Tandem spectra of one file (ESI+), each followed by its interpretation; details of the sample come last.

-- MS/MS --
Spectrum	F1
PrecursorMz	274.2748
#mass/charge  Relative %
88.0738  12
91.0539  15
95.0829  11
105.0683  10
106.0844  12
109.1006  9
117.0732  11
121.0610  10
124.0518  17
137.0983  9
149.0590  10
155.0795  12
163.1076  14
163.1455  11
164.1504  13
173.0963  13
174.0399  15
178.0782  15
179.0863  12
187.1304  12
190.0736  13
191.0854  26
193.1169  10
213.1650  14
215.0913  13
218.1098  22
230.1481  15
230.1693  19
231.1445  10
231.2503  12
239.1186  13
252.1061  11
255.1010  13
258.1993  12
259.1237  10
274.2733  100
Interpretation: Best ion formula, uncertain: C16H36NO2+. Much of the strong signal is not assigned to this ion. Observed at 545 s.

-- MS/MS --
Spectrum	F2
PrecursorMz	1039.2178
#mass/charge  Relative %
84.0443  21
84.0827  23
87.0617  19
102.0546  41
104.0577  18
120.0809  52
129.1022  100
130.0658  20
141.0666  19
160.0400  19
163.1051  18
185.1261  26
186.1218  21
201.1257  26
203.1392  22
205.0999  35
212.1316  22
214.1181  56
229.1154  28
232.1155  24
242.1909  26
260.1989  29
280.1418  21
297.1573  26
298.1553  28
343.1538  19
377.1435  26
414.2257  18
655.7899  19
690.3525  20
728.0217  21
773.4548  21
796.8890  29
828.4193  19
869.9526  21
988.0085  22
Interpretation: Fragments with one fitting formula: 130.0658 C9H8N+, 120.0809 C8H10N+, 102.0546 C4H8NO2+, 84.0443 C4H6NO+. Commonly read as 130.0658 (indole methylene), 120.0809 (phenylalanine immonium), 84.0443 (glutamate or glutamine fragment), though other structures fit. Observed at 319 s.

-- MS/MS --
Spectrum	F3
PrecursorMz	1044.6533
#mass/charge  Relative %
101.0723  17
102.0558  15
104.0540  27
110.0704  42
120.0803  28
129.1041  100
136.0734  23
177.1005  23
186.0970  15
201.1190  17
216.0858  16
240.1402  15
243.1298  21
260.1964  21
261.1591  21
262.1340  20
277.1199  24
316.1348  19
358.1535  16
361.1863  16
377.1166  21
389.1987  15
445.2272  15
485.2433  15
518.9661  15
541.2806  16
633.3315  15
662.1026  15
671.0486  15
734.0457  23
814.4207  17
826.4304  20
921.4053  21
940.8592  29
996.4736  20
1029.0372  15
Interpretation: Fragments with one fitting formula: 120.0803 C8H10N+, 102.0558 C4H8NO2+. Commonly read as 120.0803 (phenylalanine immonium), though other structures fit. Observed at 333 s.

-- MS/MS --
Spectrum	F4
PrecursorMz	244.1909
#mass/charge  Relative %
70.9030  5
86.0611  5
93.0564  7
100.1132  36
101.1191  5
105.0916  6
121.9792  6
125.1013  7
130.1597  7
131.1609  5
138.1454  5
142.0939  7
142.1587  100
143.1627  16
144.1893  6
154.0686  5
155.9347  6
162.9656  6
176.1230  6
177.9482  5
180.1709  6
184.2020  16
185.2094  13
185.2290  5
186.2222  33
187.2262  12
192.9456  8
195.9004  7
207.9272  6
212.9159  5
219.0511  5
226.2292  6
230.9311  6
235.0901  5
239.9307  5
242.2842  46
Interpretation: The ion is C13H26NO3+. Observed at 280 s.

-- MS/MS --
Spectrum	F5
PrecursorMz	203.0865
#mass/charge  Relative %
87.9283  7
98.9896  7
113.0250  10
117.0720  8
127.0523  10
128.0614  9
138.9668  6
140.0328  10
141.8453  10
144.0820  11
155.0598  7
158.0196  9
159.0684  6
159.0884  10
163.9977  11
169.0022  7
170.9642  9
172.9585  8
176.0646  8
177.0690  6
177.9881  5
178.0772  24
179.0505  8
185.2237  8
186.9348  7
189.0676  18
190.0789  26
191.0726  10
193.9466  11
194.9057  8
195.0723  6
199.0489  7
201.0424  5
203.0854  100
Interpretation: Best ion formula, uncertain: C16H11+. A better scan would help confirm this. Observed at 275 s.

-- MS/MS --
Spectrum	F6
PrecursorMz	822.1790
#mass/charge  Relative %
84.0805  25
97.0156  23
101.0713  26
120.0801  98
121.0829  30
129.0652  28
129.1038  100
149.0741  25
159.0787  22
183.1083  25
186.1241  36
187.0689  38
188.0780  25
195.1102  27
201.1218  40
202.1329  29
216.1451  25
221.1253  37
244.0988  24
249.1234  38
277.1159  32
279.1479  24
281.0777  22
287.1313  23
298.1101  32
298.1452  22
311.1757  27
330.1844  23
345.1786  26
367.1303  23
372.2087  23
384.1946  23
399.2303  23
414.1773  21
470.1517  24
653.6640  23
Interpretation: Fragments with one fitting formula: 101.0713 C4H9N2O+, 84.0805 C5H10N+. Commonly read as 84.0805 (lysine or pipecolate immonium), though other structures fit. Observed at 291 s.

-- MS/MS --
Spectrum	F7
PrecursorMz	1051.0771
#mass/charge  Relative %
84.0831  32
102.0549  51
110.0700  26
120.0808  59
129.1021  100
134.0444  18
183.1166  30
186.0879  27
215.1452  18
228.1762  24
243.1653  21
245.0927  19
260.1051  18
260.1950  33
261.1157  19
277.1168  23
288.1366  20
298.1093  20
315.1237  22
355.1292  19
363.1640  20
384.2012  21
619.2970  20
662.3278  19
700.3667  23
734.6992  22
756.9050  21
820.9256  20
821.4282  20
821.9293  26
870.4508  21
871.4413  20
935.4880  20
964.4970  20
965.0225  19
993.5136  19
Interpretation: Fragments with one fitting formula: 120.0808 C8H10N+, 102.0549 C4H8NO2+. Commonly read as 120.0808 (phenylalanine immonium), though other structures fit. Observed at 325 s.

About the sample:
Instrument: maXis
Run type: blank
Method: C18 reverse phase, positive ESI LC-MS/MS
